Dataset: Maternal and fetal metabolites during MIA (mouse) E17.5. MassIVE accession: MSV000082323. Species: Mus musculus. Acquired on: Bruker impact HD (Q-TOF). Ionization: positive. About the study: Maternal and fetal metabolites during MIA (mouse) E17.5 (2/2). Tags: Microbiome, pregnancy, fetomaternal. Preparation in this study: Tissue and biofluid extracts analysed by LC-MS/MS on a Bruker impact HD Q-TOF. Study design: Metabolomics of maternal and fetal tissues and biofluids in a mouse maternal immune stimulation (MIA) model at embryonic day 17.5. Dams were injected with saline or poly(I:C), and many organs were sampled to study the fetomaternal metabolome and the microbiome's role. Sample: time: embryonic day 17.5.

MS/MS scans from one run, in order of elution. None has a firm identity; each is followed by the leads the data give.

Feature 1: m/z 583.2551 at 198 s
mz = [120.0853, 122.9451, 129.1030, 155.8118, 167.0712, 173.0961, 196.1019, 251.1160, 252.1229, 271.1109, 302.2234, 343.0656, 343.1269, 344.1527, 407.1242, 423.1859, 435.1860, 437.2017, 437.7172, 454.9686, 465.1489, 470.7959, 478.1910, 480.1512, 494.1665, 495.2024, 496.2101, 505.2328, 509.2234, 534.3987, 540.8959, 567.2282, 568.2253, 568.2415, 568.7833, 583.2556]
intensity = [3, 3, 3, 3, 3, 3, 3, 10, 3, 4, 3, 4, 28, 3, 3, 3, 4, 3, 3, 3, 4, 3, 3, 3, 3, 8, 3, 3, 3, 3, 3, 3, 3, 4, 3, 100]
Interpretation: Best ion formula, uncertain: C33H35N4O6+. A better scan would help confirm this.
Peaks:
- 583.2556 C33H35N4O6+ (precursor)
- 505.2328 C29H33N2O6+ loss of C4H2N2
- 496.2101 C31H30NO5+ loss of C2H5N3O
- 495.2024 C29H27N4O4+ loss of C4H8O2
- 437.2017 C32H25N2+
- 435.1860 C32H23N2+
- 423.1859 C31H23N2+
- 407.1242 C22H19N2O6+
- 343.1269 C18H19N2O5+
- 343.0656 C15H11N4O6+
- 271.1109 C20H15O+
- 252.1229 C13H18NO4+
- 251.1160 C16H15N2O+
- 173.0961 C12H13O+

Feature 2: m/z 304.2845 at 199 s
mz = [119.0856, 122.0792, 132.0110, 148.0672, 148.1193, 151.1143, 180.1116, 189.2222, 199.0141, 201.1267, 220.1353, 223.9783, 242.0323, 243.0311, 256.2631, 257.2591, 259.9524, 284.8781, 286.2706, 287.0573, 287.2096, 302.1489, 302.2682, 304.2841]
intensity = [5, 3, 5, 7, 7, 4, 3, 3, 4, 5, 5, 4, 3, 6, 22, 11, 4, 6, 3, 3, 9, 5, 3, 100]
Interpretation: Best ion formula, uncertain: C17H38NO3+.

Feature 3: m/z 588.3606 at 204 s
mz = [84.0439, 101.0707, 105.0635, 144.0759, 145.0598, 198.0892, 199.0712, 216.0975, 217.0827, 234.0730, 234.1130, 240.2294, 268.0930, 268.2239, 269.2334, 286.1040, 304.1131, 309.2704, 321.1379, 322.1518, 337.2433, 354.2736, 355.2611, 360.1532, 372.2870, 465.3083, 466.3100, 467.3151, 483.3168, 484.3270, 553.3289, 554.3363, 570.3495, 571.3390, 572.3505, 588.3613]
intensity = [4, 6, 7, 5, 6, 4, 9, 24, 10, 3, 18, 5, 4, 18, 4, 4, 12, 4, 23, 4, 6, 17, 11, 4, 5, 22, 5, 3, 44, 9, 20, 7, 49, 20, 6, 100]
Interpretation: C27H50N5O9+; most likely C27H49N5O9 as [M+H]+. No structure assigned.
Peaks:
- 588.3613 C27H50N5O9+ (precursor)
- 570.3495 C27H48N5O8+ loss of H2O
- 483.3168 C24H43N4O6+
- 465.3083 C24H41N4O5+
- 355.2611 C24H35O2+
- 354.2736 C19H36N3O3+
- 337.2433 C14H33N4O5+
- 269.2334 C14H29N4O+
- 268.0930 C11H14N3O5+
- 234.1130 C13H16NO3+
- 216.0975 C8H14N3O4+
- 199.0712 C8H11N2O4+
- 145.0598 C5H9N2O3+
- 144.0759 C5H10N3O2+
- 101.0707 C4H9N2O+
- 84.0439 C4H6NO+
Ranked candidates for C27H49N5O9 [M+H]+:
- CCCCCCCCCCCCCC(=O)NCC(=O)NC(CO)C(=O)NC(CCC(N)=O)C(=O)NC(CO)C(=O)O (in silico), p=10%
- not listed, p=90%

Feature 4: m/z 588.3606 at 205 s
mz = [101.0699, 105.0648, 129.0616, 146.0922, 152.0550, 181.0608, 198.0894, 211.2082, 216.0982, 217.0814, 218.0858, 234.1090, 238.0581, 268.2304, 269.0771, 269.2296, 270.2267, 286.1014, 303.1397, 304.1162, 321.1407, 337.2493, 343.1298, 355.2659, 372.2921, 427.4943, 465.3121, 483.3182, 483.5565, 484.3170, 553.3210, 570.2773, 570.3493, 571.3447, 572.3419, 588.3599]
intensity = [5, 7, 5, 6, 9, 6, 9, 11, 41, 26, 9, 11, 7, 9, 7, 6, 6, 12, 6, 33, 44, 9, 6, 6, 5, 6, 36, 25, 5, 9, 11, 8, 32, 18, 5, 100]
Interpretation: C27H50N5O9+; most likely C27H49N5O9 as [M+H]+. No structure assigned.
Peaks:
- 588.3599 C27H50N5O9+ (precursor)
- 572.3419 C27H48N4O9+•
- 570.3493 C27H48N5O8+ loss of H2O
- 553.3210 C27H45N4O8+ loss of H2O + NH3
- 483.3182 C24H43N4O6+
- 337.2493 C19H33N2O3+
- 321.1407 C11H21N4O7+
- 304.1162 C16H18NO5+
- 303.1397 C9H23N2O9+
- 286.1014 C11H16N3O6+
- 270.2267 C13H28N5O+
- 269.0771 C11H13N2O6+
- 238.0581 C10H10N2O5+•
- 217.0814 C8H13N2O5+
- 216.0982 C8H14N3O4+
- 198.0894 C11H10N4+•
- 181.0608 C8H9N2O3+
- 152.0550 C4H10NO5+
- 146.0922 C5H12N3O2+
- 105.0648 C3H9N2O2+
- 101.0699 C4H9N2O+
Ranked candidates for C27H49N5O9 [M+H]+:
- CCCCCCCCCCCCCC(=O)NCC(=O)NC(CO)C(=O)NC(CCC(N)=O)C(=O)NC(CO)C(=O)O (in silico), p=10%
- not listed, p=90%

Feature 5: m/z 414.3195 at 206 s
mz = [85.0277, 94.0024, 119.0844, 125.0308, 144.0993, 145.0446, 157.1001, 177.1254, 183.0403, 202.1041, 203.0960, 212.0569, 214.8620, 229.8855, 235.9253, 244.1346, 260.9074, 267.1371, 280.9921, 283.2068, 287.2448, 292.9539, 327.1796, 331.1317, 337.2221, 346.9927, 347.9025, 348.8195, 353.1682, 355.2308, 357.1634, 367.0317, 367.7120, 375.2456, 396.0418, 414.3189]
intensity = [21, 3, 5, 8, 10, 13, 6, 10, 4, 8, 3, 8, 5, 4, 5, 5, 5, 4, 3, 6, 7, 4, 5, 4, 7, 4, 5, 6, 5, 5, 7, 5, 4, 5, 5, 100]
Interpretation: Small ions: 157.1001 C12H13+, 119.0844 C9H11+, 85.0277 C4H5O2+.

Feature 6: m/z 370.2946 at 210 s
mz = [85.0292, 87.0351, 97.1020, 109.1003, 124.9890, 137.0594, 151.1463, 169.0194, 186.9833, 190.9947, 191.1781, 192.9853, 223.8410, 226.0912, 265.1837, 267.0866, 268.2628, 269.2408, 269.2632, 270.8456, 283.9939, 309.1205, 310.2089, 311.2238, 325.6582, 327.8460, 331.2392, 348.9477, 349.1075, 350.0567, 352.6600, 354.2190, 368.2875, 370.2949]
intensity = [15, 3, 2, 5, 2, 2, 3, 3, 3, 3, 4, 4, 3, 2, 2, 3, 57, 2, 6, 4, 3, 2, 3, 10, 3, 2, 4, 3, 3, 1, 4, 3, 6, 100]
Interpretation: Best ion formula, uncertain: C21H40NO4+.
Peaks:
- 370.2949 C21H40NO4+ (precursor)
- 268.2628 C17H34NO+
- 191.1781 C14H23+
- 109.1003 C8H13+
- 85.0292 C4H5O2+

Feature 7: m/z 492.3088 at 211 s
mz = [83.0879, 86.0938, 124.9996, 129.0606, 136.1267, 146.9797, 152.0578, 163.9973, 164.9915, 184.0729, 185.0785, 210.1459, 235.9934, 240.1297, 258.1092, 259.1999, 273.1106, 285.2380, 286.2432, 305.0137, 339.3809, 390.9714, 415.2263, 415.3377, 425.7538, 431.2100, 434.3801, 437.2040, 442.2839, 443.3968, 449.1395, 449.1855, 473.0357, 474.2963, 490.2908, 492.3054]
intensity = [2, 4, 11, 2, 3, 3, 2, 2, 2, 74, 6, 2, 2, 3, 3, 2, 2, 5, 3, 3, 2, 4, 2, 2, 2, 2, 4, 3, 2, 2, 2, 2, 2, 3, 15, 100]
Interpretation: C24H47NO7P+; most likely C24H46NO7P as [M+H]+. No structure assigned.
Peaks:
- 492.3054 C24H47NO7P+ (precursor)
- 474.2963 C24H45NO6P+ loss of H2O
- 184.0729 C5H15NO4P+
- 124.9996 C2H6O4P+

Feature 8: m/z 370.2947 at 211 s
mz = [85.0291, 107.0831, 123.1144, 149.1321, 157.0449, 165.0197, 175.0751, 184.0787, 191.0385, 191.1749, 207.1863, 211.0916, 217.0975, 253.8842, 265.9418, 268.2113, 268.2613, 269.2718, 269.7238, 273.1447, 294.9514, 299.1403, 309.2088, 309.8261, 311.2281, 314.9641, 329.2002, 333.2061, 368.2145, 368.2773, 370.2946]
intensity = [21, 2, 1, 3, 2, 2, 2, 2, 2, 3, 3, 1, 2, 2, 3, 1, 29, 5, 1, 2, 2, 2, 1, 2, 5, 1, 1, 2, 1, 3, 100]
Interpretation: Ion formula C21H40NO4+; adduct and structure open. A better scan would help confirm this.

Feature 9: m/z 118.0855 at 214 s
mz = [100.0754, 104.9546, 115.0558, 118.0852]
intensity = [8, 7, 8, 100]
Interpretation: Ion formula C5H12NO2+; adduct and structure open. A better scan would help confirm this.

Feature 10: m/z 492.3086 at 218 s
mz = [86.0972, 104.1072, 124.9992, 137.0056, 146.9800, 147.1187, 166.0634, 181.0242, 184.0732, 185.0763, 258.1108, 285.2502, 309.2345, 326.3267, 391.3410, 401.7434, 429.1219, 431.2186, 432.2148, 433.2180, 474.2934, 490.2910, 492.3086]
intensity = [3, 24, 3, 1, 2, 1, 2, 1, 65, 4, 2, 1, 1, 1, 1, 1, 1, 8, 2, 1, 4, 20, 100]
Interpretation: A weak lead: LPC 16:2, C24H46NO7P, [M+H]+. A better scan would help confirm this.
Peaks:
- 492.3086 C24H47NO7P+ (precursor)
- 184.0732 C5H15NO4P+
- 124.9992 C2H6O4P+
- 104.1072 C5H14NO+
- 86.0972 C5H12N+

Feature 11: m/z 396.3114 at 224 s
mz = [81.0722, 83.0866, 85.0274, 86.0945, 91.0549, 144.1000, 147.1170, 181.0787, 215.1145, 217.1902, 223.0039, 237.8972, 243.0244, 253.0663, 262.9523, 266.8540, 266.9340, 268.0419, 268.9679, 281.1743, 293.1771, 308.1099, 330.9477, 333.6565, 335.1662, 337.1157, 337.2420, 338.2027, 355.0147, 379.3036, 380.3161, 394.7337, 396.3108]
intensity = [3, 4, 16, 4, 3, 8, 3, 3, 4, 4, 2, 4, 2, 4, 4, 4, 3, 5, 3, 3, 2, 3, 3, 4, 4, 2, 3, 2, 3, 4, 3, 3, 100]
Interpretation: Best ion formula, uncertain: C23H42NO4+.

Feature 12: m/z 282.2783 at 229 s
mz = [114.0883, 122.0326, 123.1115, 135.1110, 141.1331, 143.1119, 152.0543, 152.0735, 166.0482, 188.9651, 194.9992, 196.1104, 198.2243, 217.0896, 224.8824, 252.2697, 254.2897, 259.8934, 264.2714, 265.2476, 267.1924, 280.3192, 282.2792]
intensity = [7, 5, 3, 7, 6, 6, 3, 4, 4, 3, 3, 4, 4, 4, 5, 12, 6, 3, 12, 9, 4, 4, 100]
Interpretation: Best ion formula, uncertain: C18H36NO+.

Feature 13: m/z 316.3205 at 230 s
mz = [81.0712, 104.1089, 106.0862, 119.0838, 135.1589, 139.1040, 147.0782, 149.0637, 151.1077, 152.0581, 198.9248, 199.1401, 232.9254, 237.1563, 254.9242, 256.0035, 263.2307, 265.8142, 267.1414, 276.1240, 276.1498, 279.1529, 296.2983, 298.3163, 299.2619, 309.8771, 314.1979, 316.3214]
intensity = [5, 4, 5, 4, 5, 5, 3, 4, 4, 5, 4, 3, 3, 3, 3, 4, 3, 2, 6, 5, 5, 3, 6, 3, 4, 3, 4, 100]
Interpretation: Best ion formula, uncertain: C19H42NO2+. A better scan would help confirm this.

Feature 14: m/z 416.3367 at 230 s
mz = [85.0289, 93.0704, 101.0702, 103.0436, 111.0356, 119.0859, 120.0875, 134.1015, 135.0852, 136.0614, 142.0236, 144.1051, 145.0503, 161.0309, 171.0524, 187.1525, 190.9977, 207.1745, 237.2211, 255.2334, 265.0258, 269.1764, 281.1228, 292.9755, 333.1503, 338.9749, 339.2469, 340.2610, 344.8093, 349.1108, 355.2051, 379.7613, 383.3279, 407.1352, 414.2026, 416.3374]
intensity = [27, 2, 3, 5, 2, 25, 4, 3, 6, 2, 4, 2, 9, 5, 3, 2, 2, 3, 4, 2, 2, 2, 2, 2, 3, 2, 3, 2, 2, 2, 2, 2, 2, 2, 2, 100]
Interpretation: Best ion formula, uncertain: C23H46NO5+.
Peaks:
- 416.3374 C23H46NO5+ (precursor)
- 237.2211 C16H29O+
- 207.1745 C14H23O+
- 119.0859 C9H11+
- 93.0704 C7H9+
- 85.0289 C4H5O2+

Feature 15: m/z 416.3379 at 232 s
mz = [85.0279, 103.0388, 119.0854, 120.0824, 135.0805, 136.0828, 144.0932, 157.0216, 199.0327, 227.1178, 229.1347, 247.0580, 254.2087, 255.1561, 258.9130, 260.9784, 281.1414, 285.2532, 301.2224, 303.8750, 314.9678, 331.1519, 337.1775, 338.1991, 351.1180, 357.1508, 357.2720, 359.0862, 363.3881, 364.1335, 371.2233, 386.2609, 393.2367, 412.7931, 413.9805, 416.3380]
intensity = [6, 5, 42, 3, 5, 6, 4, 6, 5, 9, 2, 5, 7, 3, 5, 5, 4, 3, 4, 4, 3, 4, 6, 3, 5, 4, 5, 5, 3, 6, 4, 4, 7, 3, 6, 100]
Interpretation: Small ions: 135.0805 C9H11O+, 119.0854 C9H11+, 103.0388 C4H7O3+, 85.0279 C4H5O2+.

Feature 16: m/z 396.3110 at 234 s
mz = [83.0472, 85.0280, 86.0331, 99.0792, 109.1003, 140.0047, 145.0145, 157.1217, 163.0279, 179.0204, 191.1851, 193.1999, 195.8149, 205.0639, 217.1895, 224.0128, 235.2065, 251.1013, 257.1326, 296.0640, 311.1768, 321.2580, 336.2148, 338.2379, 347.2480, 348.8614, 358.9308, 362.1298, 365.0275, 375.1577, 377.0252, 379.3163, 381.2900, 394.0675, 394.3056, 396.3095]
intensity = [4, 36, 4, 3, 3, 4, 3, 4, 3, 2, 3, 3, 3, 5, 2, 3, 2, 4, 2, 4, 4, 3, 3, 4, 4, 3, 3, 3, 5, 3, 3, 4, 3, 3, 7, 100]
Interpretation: Best ion formula, uncertain: C23H42NO4+.
